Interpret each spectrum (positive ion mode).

{"title": "S1", "precursor_mz": 453.3361, "peaks": [[135.0017, 3], [187.0389, 67, "C11H7O3+"], [188.0417, 20], [190.9038, 3], [207.0521, 4], [216.9204, 6], [248.1032, 5], [280.0357, 4], [315.1855, 5], [453.3362, 100, "C30H45O3+ precursor"]]}
-> Tentative composition C30H45O3+. This scan alone may not settle the call. Estimated probability 0.69. Elutes at 769 s.

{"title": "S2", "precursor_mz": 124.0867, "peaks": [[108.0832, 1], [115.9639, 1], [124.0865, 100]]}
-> The ion is C6H10N3+. This scan alone may not settle the call. Elutes at 769 s.

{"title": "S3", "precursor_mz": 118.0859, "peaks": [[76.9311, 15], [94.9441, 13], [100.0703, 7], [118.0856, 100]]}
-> Tentative composition C5H12NO2+. This scan alone may not settle the call. Elutes at 770 s.

{"title": "S4", "precursor_mz": 453.3347, "peaks": [[95.0860, 2, "C7H11+"], [184.8902, 2], [187.0383, 35, "C11H7O3+"], [188.0417, 5], [206.0451, 2], [342.7805, 2], [385.1755, 2], [391.9878, 2], [451.2362, 2], [453.3333, 100, "C30H45O3+ precursor"]]}
-> Tentative composition C30H45O3+. This scan alone may not settle the call. Estimated probability 0.70. Elutes at 771 s.

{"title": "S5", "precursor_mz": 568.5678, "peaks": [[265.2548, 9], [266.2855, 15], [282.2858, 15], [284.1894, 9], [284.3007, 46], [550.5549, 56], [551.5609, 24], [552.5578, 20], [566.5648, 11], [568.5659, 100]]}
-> Likely the lipid Cer 36:0;O2 (C36H73NO3, [M+H]+). Elutes at 772 s.

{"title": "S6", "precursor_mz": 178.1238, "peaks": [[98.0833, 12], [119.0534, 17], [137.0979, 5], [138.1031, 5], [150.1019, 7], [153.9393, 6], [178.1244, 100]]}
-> The ion is C11H16NO+. This scan alone may not settle the call. Elutes at 776 s.

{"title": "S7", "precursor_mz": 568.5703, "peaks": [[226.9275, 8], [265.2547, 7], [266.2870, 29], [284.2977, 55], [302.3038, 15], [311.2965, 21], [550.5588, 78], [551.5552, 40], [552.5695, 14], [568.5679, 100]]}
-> Likely the lipid Cer 36:0;O2 (C36H73NO3, [M+H]+). Elutes at 776 s.

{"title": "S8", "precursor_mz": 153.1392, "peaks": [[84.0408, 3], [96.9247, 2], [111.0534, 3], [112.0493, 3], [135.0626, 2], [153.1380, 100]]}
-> Tentative composition C9H17N2+. This scan alone may not settle the call. Elutes at 778 s.

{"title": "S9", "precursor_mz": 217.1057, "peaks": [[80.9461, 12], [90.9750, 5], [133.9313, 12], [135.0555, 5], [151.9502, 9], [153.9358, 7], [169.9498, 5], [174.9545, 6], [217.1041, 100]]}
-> Likely inorganic or metal-containing ion. This scan alone may not settle the call. Estimated probability 0.78. Elutes at 782 s.

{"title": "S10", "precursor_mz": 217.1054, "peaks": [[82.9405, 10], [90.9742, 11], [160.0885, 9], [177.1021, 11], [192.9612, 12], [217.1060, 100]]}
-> Likely inorganic or metal-containing ion. This scan alone may not settle the call. Estimated probability 0.77. Elutes at 783 s.

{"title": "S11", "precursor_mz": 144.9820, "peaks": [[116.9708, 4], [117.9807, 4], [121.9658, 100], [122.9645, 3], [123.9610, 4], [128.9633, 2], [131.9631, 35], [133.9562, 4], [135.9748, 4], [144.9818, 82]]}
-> Likely inorganic or metal-containing ion. Estimated probability 0.80. Elutes at 786 s.

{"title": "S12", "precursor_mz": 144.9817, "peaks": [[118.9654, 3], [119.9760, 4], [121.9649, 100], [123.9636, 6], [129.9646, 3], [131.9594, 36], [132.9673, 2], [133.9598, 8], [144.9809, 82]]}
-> Likely inorganic or metal-containing ion. Estimated probability 0.80. Elutes at 786 s.

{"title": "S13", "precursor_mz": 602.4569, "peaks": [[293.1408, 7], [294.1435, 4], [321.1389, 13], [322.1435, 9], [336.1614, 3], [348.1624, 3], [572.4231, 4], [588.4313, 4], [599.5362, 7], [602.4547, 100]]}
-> Candidate ion formulas, none certain: C40H60NO3+ (score 0.16, explains 71%). Elutes at 786 s.

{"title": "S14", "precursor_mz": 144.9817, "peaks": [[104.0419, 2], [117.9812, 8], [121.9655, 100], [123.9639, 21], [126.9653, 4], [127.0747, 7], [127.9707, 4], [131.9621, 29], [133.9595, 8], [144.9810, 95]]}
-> Likely inorganic or metal-containing ion. Estimated probability 0.80. Elutes at 788 s.

{"title": "S15", "precursor_mz": 132.1012, "peaks": [[86.0952, 59, "C5H12N+ (loss of CH2O2)"], [88.0016, 7], [90.0552, 5, "C3H8NO2+ (loss of C3H6)"], [101.0060, 5], [111.0191, 4], [112.0129, 4], [120.0216, 5], [121.9635, 19], [123.9595, 4], [132.1012, 100, "C6H14NO2+ precursor"]]}
-> [M+H]+ of C6H13NO2; a weak lead is Leucine, CC(C)CC(N)C(=O)O or something close to it. Estimated probability 0.66. Elutes at 796 s.
Structure candidates for C6H13NO2 [M+H]+, most likely first: Leucine, CC(C)CC(N)C(=O)O: 0.66; Isoleucine, CCC(C)C(N)C(=O)O: 0.06; not listed: 0.28

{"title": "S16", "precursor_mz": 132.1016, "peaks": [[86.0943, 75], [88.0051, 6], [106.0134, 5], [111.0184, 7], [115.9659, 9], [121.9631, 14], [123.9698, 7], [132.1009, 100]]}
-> The ion is C6H14NO2+. This scan alone may not settle the call. Elutes at 799 s.

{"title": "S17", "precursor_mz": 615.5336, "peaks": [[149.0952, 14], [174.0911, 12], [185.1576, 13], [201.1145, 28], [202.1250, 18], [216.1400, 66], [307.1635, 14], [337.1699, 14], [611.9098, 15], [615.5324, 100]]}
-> Tentative composition C40H71O4+. This scan alone may not settle the call. Some main peaks are unassigned, so the spectrum may be mixed. Elutes at 802 s.

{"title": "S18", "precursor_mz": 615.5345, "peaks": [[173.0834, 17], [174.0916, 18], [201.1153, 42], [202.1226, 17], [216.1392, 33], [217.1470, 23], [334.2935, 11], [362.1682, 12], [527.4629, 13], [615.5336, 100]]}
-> Tentative composition C40H71O4+. This scan alone may not settle the call. Some main peaks are unassigned, so the spectrum may be mixed. Elutes at 804 s.

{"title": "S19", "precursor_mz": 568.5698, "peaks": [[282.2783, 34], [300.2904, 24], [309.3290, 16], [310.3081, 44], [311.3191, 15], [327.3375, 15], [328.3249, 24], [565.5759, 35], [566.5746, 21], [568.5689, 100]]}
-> Tentative composition C36H74NO3+. This scan alone may not settle the call. Elutes at 808 s.

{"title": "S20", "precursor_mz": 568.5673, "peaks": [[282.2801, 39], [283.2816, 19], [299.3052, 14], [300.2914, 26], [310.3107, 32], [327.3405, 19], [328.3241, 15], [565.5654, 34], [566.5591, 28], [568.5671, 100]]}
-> The ion is C36H74NO3+. This scan alone may not settle the call. Elutes at 809 s.

{"title": "S21", "precursor_mz": 568.5670, "peaks": [[282.2796, 40, "C18H36NO+"], [283.2869, 12], [300.2926, 23, "C18H38NO2+"], [310.3098, 61, "C20H40NO+"], [311.3194, 11], [327.3363, 10], [527.9474, 9], [565.5696, 39], [566.5747, 26], [568.5690, 100, "C36H74NO3+ precursor"]]}
-> Tentative composition C36H74NO3+. This scan alone may not settle the call. Estimated probability 0.84. Elutes at 811 s.

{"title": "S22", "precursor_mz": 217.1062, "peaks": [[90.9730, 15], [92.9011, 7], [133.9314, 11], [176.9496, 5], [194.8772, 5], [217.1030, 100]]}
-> Likely inorganic or metal-containing ion. This scan alone may not settle the call. Estimated probability 0.77. Elutes at 812 s.

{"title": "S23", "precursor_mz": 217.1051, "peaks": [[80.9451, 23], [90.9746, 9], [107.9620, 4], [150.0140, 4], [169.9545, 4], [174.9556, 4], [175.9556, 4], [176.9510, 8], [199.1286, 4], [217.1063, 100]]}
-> Likely inorganic or metal-containing ion. This scan alone may not settle the call. Estimated probability 0.78. Elutes at 815 s.

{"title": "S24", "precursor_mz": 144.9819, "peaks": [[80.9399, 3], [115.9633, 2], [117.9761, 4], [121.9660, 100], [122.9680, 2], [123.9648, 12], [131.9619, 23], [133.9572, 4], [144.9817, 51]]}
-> Likely inorganic or metal-containing ion. Estimated probability 0.80. Elutes at 819 s.

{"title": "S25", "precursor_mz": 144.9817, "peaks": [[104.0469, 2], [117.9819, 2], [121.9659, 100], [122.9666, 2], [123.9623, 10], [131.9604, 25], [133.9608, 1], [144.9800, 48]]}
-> Likely inorganic or metal-containing ion. Estimated probability 0.80. Elutes at 821 s.

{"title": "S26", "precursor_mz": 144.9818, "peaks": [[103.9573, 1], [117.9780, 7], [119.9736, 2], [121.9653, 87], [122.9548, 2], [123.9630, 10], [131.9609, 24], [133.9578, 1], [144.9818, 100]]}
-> Likely inorganic or metal-containing ion. Estimated probability 0.80. Elutes at 822 s.

{"title": "S27", "precursor_mz": 568.5684, "peaks": [[282.2809, 12, "C18H36NO+"], [283.2762, 4], [300.2911, 20, "C18H38NO2+"], [301.2944, 9], [310.3120, 13, "C20H40NO+"], [328.3220, 9, "C20H42NO2+"], [565.5153, 3], [565.5587, 3], [566.8975, 3], [568.5663, 100, "C36H74NO3+ precursor"]]}
-> Likely the lipid Cer 36:0;O2 (C36H73NO3, [M+H]+). This scan alone may not settle the call. Estimated probability 0.70. Elutes at 829 s.

{"title": "S28", "precursor_mz": 132.1015, "peaks": [[86.0951, 100, "C5H12N+ (loss of CH2O2)"], [87.0986, 7], [121.9710, 10], [132.1028, 53, "C6H14NO2+ precursor"]]}
-> [M+H]+ of C6H13NO2; probably Leucine, CC(C)CC(N)C(=O)O or a near isomer. Likely class: Carboxylic acids and derivatives. Estimated probability 0.71. Elutes at 830 s.
Structure candidates for C6H13NO2 [M+H]+, most likely first: Leucine, CC(C)CC(N)C(=O)O: 0.71; Isoleucine, CCC(C)C(N)C(=O)O: 0.05; not listed: 0.24

{"title": "S29", "precursor_mz": 568.5663, "peaks": [[100.1118, 2, "C6H14N+"], [252.2703, 3, "C17H34N+"], [270.2772, 3, "C17H36NO+"], [282.2798, 16, "C18H36NO+"], [300.2892, 31, "C18H38NO2+"], [301.2959, 12], [310.3144, 10], [328.3195, 14, "C20H42NO2+"], [445.0988, 3], [568.5663, 100, "C36H74NO3+ precursor"]]}
-> Tentative composition C36H74NO3+. Estimated probability 0.59. Elutes at 835 s.

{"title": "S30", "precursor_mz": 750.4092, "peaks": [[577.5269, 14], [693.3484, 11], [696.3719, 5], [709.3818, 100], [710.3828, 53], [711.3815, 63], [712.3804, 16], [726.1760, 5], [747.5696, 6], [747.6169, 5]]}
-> Candidate ion formulas, none certain: C39H60NO13+ (score 0.12, explains 50%). Elutes at 841 s.

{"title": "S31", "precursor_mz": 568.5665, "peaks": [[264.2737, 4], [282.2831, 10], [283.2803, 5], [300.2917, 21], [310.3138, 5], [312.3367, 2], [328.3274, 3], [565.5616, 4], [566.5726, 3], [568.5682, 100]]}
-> Tentative composition C36H74NO3+. Elutes at 841 s.

{"title": "S32", "precursor_mz": 568.5691, "peaks": [[90.9747, 4], [270.2835, 5], [282.2799, 12, "C18H36NO+"], [283.2792, 7], [300.2885, 27, "C18H38NO2+"], [301.2938, 7], [312.3310, 5], [328.3185, 6, "C20H42NO2+"], [550.5515, 4, "C36H72NO2+ (loss of H2O)"], [568.5644, 100, "C36H74NO3+ precursor"]]}
-> Tentatively the lipid Cer 36:0;O2 (C36H73NO3, [M+H]+). This scan alone may not settle the call. Estimated probability 0.64. Elutes at 843 s.

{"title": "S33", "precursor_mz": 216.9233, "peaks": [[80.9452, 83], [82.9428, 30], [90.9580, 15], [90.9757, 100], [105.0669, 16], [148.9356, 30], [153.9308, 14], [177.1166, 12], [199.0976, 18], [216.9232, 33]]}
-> Reads as salt cluster ion (C2O2ClF3Na3+). Estimated probability 0.97. Elutes at 846 s.

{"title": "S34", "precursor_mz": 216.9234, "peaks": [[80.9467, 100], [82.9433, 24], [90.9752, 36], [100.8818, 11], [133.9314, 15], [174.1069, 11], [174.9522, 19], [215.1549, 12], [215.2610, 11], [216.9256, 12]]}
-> Reads as salt cluster ion (C2O2ClF3Na3+). Estimated probability 0.97. Elutes at 847 s.

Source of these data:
Acquired on: maXis
Sample: run type: blank
Study: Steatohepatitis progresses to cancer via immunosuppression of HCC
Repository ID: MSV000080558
